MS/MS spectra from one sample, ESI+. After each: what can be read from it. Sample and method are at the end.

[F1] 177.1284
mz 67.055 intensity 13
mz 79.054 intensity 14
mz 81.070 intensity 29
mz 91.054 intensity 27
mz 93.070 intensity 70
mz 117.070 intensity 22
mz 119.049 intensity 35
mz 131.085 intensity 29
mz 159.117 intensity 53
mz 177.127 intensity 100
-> Small ions: 159.117 C12H15+, 131.085 C10H11+, 117.070 C9H9+, 93.070 C7H9+, 91.054 C7H7+, 81.070 C6H9+, 79.054 C6H7+, 67.055 C5H7+. Retention time: 4.2 min.

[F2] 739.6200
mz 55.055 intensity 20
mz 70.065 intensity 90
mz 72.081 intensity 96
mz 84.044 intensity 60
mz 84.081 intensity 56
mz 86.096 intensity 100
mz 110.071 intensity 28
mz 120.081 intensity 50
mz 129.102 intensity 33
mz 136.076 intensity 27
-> Small ions: 136.076 C8H10NO+, 129.102 C6H13N2O+, 120.081 C8H10N+, 110.071 C5H8N3+, 86.096 C5H12N+, 84.081 C5H10N+, 84.044 C4H6NO+, 72.081 C4H10N+, 70.065 C4H8N+, 55.055 C4H7+. Retention time: 4.6 min.

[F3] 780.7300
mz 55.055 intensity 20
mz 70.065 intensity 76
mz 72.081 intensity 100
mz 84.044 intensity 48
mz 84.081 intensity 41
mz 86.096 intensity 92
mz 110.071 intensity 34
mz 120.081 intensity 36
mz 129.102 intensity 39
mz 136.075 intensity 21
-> Small ions: 136.075 C8H10NO+, 129.102 C6H13N2O+, 120.081 C8H10N+, 110.071 C5H8N3+, 86.096 C5H12N+, 84.081 C5H10N+, 84.044 C4H6NO+, 72.081 C4H10N+, 70.065 C4H8N+, 55.055 C4H7+. Retention time: 4.6 min.

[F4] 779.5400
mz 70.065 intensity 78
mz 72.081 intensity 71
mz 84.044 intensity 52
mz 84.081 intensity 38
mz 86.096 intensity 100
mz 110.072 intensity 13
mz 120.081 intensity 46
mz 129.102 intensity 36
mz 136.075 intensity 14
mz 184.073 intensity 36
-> Small ions: 136.075 C8H10NO+, 129.102 C6H13N2O+, 120.081 C8H10N+, 86.096 C5H12N+, 84.081 C5H10N+, 84.044 C4H6NO+, 72.081 C4H10N+, 70.065 C4H8N+. Retention time: 4.6 min.

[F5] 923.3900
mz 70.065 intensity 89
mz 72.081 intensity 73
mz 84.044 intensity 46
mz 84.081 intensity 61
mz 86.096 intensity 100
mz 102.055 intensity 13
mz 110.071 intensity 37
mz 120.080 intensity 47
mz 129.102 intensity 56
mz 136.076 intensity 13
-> Small ions: 136.076 C8H10NO+, 129.102 C6H13N2O+, 120.080 C8H10N+, 110.071 C5H8N3+, 102.055 C4H8NO2+, 86.096 C5H12N+, 84.081 C5H10N+, 84.044 C4H6NO+, 72.081 C4H10N+, 70.065 C4H8N+. Retention time: 4.7 min.

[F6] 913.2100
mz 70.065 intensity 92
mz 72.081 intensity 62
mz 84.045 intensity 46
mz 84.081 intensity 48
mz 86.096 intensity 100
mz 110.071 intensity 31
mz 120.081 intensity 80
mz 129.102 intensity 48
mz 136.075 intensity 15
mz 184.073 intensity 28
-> Small ions: 136.075 C8H10NO+, 129.102 C6H13N2O+, 120.081 C8H10N+, 110.071 C5H8N3+, 86.096 C5H12N+, 84.081 C5H10N+, 84.045 C4H6NO+, 72.081 C4H10N+, 70.065 C4H8N+. Retention time: 5.3 min.

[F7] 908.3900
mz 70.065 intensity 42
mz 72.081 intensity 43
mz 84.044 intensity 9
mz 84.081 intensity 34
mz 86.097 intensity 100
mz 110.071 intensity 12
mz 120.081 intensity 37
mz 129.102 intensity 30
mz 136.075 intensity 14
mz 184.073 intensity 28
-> Small ions: 136.075 C8H10NO+, 129.102 C6H13N2O+, 120.081 C8H10N+, 110.071 C5H8N3+, 86.097 C5H12N+, 84.081 C5H10N+, 84.044 C4H6NO+, 72.081 C4H10N+, 70.065 C4H8N+. Retention time: 5.5 min.

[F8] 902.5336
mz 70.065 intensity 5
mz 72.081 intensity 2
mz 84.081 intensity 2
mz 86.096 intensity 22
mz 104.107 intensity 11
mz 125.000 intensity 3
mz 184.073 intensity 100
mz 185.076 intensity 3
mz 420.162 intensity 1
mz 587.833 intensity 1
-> Small ions: 104.107 C5H14NO+, 86.096 C5H12N+, 70.065 C4H8N+. Retention time: 6.1 min.

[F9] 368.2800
mz 71.086 intensity 9 [C5H11+]
mz 81.070 intensity 23 [C6H9+]
mz 83.086 intensity 10 [C6H11+]
mz 95.086 intensity 11 [C7H11+]
mz 100.112 intensity 97 [C6H14N+]
mz 142.123 intensity 24 [C8H16NO+]
mz 277.216 intensity 25 [C18H29O2+ (loss of C3H9NO2)]
mz 291.231 intensity 9 [C19H31O2+ (loss of C2H7NO2)]
mz 308.258 intensity 100 [C19H34NO2+ (loss of C2H4O2)]
mz 368.284 intensity 34
-> Ion formula probably C21H38NO4+. A better scan would help confirm this. (p = 0.83). Retention time: 6.4 min.

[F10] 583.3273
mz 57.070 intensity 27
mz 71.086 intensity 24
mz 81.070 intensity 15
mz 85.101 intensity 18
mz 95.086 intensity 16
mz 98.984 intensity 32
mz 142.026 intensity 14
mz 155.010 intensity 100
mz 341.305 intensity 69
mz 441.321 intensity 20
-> Tentative formulas, best first: C29H52NaO8S+ (score 0.13, explains 96%). Small ions: 95.086 C7H11+, 85.101 C6H13+, 81.070 C6H9+, 71.086 C5H11+, 57.070 C4H9+. Retention time: 7.0 min.

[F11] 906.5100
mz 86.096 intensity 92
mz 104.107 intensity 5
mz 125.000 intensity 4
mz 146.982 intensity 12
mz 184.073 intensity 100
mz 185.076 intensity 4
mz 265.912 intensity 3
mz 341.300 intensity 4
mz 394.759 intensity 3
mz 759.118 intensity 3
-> Small ions: 104.107 C5H14NO+, 86.096 C5H12N+. Retention time: 7.1 min.

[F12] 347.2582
mz 69.070 intensity 37 [C5H9+]
mz 81.070 intensity 85 [C6H9+]
mz 91.054 intensity 27 [C7H7+]
mz 95.086 intensity 34 [C7H11+]
mz 109.101 intensity 34 [C8H13+]
mz 119.086 intensity 31 [C9H11+]
mz 133.101 intensity 36 [C10H13+]
mz 159.117 intensity 31 [C12H15+]
mz 329.208 intensity 100
mz 329.245 intensity 30
-> Ion formula probably C22H35O3+. (p = 0.79). Retention time: 7.3 min.
Chance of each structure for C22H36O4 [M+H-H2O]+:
  Clinprost, CCCCCC(O)C=CC1C(O)CC2C=C(CCCCC(=O)OC)CC21 0.05
  Ciprostene (calcium salt), CCCCCC(O)C=CC1C(O)CC2(C)CC(=CCCCC(=O)O)CC12 0.05
  CCCCCC(O)C=CC1C(O)CC2C=C(C(C)CCCC(=O)O)CC21 0.04
  none of these 0.86

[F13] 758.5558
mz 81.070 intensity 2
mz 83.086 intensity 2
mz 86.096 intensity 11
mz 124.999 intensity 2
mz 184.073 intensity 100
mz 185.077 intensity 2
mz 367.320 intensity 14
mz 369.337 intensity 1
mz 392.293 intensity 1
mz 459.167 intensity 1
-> Ion formula probably C42H79NO8P+. The selected precursor is its M+2 isotope peak. (p = 0.51). Retention time: 9.0 min.

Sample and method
Species: Mus musculus
Instrument: Q Exactive
Preparation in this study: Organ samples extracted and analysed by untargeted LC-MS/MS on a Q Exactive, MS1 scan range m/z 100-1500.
Sample: sex: female; material: heart
Study: ABX 3D Mouse Plates 22-28
Tags: 3DMouse
Repository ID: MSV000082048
